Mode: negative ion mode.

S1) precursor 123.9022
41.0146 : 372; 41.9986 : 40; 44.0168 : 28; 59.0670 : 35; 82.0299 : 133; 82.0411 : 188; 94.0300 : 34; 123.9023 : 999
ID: Formula: undetermined. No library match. The spectrum may be mixed. Retention time: 18.8 min. Collision energy 77.

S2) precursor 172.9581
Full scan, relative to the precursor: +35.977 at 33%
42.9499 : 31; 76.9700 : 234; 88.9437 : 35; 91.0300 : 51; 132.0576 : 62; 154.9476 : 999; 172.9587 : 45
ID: Best ion formula, uncertain: C2H5O5S2-. A better scan would help confirm this. Retention time: 18.8 min. Collision energy 77.
Peaks: 172.9587 precursor; 154.9476 C2H3O4S2-; 76.9700 CHO2S-

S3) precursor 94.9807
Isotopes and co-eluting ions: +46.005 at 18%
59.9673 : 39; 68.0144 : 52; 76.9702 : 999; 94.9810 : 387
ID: Ion formula CH3O3S-; adduct and structure open. A better scan would help confirm this. Retention time: 18.8 min. Collision energy 77.
Structure candidates for CH4O3S [M-H]-, most likely first: Methanesulfonic acid, CS(=O)(=O)O, p=0.26; C=S(=O)(O)O, p=0.05; hydroxymethanesulfinic acid, O=S(O)CO, p=0.03; something else, p=0.66
Peaks: 94.9810 precursor; 76.9702 CHO2S-

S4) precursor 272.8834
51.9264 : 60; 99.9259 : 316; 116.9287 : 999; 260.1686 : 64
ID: Likely inorganic or metal-containing ion. Retention time: 18.8 min. Collision energy 77.

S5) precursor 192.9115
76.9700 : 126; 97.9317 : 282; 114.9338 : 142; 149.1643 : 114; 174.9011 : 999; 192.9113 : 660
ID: Likely inorganic or metal-containing ion. A better scan would help confirm this. Retention time: 18.8 min. Collision energy 77.

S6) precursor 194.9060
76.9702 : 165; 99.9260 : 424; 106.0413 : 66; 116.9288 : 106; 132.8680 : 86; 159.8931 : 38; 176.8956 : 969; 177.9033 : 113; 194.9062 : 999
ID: Likely inorganic or metal-containing ion. Retention time: 18.8 min. Collision energy 77.

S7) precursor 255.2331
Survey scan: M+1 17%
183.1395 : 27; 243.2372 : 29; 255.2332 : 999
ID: Best ion formula, uncertain: C16H31O2-. A better scan would help confirm this. Retention time: 18.8 min. Collision energy 77.

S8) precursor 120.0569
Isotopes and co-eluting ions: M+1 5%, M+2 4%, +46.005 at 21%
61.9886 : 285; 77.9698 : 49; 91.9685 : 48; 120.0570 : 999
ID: Ion formula C6H6N3-; adduct and structure open. A better scan would help confirm this. Retention time: 18.8 min. Collision energy 77.

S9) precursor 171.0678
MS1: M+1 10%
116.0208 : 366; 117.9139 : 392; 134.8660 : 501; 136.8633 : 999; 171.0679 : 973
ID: Ion formula C9H7N4-; adduct and structure open. A better scan would help confirm this. Retention time: 18.8 min. Collision energy 77.

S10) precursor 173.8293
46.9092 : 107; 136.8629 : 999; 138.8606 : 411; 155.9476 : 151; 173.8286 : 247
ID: Likely inorganic or metal-containing ion. Retention time: 18.8 min. Collision energy 77.

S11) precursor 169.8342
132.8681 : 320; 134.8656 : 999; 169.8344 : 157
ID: Likely inorganic or metal-containing ion. A better scan would help confirm this. Retention time: 18.8 min. Collision energy 77.

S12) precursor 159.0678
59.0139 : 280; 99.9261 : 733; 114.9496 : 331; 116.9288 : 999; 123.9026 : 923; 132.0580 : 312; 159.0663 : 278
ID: Ion formula C8H7N4-; adduct and structure open. A better scan would help confirm this. Some main peaks are unassigned, so the spectrum may be mixed. The spectrum may be mixed. Retention time: 18.8 min. Collision energy 77.

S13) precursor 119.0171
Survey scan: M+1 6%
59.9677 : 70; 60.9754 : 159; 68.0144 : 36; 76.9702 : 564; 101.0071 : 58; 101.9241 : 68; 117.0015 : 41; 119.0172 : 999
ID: Best ion formula, uncertain: C4H7O2S-. Likely class: Sulfonyls. Retention time: 18.8 min. Collision energy 77.
Peaks: 119.0172 precursor; 101.0071 C4H5OS-; 76.9702 CHO2S-; 60.9754 CHOS-

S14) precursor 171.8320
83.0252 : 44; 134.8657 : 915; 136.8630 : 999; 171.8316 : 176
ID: Likely inorganic or metal-containing ion. A better scan would help confirm this. Retention time: 18.8 min. Collision energy 77.

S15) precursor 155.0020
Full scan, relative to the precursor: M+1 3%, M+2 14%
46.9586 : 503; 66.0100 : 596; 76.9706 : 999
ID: Best ion formula, uncertain: C3H7O5S-. Retention time: 18.8 min. Collision energy 77.

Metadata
Source: Escherichia coli
Instrument: Thermo Orbitrap Exploris 240
Sample metadata: strain: clinical isolate; material: bacterial cell pellet; dose: 4x MIC; time: 2 h
Dataset: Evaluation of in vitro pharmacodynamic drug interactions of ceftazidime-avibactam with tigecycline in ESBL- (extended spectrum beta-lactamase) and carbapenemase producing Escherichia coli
